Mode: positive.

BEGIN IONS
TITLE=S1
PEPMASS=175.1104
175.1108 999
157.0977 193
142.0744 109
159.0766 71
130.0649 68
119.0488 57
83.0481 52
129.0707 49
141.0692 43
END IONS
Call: By mass alone: 130.0649 C9H8N+. RT 6.3 min.

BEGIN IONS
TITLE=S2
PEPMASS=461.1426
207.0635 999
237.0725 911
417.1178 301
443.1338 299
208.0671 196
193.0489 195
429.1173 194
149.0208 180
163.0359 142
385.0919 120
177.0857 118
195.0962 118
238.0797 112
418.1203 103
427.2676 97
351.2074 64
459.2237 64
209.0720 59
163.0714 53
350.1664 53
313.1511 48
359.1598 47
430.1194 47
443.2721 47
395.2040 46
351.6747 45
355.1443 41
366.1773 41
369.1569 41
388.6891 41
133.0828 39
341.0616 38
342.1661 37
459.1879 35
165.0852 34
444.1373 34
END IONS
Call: Best ion formula, uncertain: C23H25O10+. Another ion of the same compound would help confirm this. RT 6.3 min.

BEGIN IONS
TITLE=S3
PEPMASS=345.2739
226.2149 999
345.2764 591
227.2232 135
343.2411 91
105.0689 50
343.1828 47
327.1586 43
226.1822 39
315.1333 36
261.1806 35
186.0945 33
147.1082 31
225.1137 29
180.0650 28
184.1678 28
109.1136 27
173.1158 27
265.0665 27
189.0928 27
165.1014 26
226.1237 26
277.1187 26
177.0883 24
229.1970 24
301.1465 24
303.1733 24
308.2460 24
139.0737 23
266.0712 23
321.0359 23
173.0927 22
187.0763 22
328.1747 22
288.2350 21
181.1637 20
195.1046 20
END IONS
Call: By mass alone: 105.0689 C8H9+. Tentative formulas, best first: C18H37N2O4+ (score 0.40, explains 44%). RT 6.3 min.

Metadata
Study organism: Sediment community
Instrument: maXis
Study design: Standards and controls accompanying a study of the metabolome of Belizean sediment. The runs include pure compound standards, a resin blank and sediment extracts made with different solvents.
Extract: ethyl acetate
Method: maXis
Material: sediment extract
Study: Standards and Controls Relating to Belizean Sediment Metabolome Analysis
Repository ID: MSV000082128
